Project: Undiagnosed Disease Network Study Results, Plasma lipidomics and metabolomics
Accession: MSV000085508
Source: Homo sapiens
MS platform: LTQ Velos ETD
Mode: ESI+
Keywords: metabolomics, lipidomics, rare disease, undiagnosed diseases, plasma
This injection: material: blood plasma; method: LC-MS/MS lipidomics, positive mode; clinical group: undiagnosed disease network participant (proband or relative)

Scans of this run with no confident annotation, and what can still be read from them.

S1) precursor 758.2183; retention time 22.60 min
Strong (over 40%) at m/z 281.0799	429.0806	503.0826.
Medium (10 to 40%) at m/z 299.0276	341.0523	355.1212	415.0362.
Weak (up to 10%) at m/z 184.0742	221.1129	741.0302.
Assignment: Likely siloxane background ion. A better scan would help confirm this.

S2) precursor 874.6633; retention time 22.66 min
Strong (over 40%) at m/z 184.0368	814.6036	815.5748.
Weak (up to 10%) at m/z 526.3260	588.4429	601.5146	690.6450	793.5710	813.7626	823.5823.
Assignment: Composition C52H93NO7P+; not identified further. A better scan would help confirm this.

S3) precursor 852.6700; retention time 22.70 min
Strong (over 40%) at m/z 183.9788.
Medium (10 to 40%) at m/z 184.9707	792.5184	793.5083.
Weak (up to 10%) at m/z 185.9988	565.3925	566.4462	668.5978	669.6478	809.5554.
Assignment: Tentative composition C50H93NO7P+. The selected precursor is its M+2 isotope peak.

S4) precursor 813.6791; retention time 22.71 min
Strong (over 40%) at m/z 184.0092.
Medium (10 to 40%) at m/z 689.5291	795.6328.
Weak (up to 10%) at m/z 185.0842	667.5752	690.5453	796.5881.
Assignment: Tentative composition C47H94N2O6P+. A better scan would help confirm this. Some main peaks are unassigned, so the spectrum may be mixed.

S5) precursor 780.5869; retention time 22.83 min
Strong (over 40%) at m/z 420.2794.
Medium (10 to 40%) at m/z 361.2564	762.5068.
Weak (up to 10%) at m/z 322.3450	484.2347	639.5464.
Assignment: Tentative composition C45H83NO7P+. A better scan would help confirm this.

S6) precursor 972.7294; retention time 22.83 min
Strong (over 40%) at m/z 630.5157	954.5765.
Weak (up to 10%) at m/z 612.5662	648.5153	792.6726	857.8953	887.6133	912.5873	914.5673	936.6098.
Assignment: Tentative composition C54H102NO13+. A better scan would help confirm this.

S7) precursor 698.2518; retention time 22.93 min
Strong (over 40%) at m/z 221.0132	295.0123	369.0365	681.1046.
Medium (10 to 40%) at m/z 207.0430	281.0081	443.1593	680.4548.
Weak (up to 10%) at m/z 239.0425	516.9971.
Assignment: Likely siloxane background ion. A better scan would help confirm this.

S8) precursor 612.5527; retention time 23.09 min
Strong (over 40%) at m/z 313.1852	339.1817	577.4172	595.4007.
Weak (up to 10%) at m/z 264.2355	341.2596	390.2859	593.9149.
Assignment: Tentative composition C37H74NO5+. A better scan would help confirm this. Some main peaks are unassigned, so the spectrum may be mixed.

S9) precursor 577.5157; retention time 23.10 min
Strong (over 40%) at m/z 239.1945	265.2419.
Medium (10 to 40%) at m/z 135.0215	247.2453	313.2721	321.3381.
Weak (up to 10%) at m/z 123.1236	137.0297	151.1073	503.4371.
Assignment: Tentative composition C37H69O4+.

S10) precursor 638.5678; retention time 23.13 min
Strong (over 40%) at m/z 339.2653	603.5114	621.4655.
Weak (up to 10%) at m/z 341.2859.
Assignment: Tentative composition C39H76NO5+. Some main peaks are unassigned, so the spectrum may be mixed.

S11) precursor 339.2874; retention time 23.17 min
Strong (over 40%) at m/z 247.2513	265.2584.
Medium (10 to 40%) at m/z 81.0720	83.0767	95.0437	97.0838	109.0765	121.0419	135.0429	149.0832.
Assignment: Tentative composition C21H39O3+. A better scan would help confirm this. Some main peaks are unassigned, so the spectrum may be mixed.

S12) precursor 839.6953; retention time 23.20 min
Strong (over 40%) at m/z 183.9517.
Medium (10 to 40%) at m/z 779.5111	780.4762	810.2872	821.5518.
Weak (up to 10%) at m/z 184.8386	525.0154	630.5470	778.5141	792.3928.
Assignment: Tentative composition C49H96N2O6P+. A better scan would help confirm this. Some main peaks are unassigned, so the spectrum may be mixed.

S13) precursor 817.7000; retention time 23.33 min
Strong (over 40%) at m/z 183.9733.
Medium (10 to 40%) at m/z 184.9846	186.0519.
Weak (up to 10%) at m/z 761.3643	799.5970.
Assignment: Tentative composition C47H96N2O6P+. The selected precursor is its M+2 isotope peak.

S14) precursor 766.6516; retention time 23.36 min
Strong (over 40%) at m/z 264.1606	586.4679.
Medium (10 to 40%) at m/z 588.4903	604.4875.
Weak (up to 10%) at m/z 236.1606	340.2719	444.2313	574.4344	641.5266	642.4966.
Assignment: Composition C46H88NO7+; not identified further. A better scan would help confirm this.

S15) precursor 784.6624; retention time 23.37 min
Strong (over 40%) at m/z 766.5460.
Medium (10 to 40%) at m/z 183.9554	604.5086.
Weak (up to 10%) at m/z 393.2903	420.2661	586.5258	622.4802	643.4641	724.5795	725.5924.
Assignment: Composition C46H90NO8+; not identified further. A better scan would help confirm this. Some main peaks are unassigned, so the spectrum may be mixed.

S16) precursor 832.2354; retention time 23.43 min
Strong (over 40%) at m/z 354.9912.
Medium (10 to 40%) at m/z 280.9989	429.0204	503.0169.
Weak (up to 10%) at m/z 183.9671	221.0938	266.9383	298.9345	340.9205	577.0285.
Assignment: Likely siloxane background ion. A better scan would help confirm this.

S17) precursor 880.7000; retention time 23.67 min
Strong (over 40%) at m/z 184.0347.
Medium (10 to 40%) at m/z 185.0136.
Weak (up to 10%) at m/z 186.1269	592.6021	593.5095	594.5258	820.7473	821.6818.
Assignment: Tentative composition C52H97NO7P+. The selected precursor is its M+2 isotope peak.

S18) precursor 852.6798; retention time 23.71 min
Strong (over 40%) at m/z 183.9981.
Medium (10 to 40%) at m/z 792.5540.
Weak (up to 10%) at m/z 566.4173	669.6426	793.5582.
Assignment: Tentative composition C50H95NO7P+. A better scan would help confirm this. Some main peaks are unassigned, so the spectrum may be mixed.

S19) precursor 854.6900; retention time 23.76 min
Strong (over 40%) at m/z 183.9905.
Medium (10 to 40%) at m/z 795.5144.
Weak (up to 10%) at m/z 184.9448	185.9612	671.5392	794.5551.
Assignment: Tentative composition C50H95NO7P+. The selected precursor is its M+2 isotope peak.

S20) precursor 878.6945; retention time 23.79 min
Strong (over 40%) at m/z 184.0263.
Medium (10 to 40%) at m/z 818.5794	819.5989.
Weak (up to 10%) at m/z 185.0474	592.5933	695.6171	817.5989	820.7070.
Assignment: Tentative composition C52H97NO7P+. A better scan would help confirm this. Some main peaks are unassigned, so the spectrum may be mixed.

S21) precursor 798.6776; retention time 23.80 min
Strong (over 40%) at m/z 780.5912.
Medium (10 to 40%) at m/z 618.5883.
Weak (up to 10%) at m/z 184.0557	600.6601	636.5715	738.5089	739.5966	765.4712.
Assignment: Composition C47H92NO8+; not identified further. A better scan would help confirm this.

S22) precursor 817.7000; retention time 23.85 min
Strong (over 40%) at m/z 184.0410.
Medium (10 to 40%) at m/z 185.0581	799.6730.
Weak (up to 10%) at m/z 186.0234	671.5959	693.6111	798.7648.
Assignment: Tentative composition C47H96N2O6P+. The selected precursor is its M+2 isotope peak.

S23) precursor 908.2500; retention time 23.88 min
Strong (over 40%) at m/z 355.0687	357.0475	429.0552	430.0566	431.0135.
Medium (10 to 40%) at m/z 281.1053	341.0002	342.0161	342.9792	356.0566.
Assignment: Likely siloxane background ion. A better scan would help confirm this.

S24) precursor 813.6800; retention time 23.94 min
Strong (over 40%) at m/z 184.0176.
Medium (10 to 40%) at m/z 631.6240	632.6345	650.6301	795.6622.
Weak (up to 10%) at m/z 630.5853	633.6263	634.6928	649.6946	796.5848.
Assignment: Tentative composition C47H94N2O6P+. A better scan would help confirm this.

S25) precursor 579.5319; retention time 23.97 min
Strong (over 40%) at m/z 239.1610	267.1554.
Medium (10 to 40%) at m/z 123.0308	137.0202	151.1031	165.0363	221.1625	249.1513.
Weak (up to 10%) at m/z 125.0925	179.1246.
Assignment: Composition C37H71O4+; not identified further. A better scan would help confirm this.

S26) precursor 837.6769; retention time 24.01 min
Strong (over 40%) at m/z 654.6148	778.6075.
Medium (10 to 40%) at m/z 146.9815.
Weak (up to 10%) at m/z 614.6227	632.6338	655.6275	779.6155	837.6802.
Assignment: Assigned ions: 778.6075 C44H86NNaO6P+, 146.9815 C2H5NaO4P+. Likely the lipid SM 42:1;O2 (C47H95N2O6P, [M+Na]+).

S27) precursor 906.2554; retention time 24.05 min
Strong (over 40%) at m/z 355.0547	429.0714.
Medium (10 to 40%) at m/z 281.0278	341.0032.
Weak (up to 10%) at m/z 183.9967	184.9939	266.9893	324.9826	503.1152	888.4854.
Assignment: Likely siloxane background ion. A better scan would help confirm this.

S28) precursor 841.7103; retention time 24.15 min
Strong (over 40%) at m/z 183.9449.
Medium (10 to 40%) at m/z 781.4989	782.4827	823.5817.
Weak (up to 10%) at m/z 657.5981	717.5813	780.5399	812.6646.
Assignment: Tentative composition C49H98N2O6P+. A better scan would help confirm this. Some main peaks are unassigned, so the spectrum may be mixed.

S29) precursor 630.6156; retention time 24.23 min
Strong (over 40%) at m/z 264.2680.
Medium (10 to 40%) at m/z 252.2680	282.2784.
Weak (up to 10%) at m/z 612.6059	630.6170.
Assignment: A weak lead: Cer 42:2;O2, C42H81NO3, [M+H-H2O]+.

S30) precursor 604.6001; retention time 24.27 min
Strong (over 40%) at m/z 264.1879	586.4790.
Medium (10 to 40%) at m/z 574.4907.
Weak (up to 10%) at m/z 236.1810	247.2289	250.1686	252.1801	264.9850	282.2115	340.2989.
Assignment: Composition C40H78NO2+; not identified further. A better scan would help confirm this. Some main peaks are unassigned, so the spectrum may be mixed.
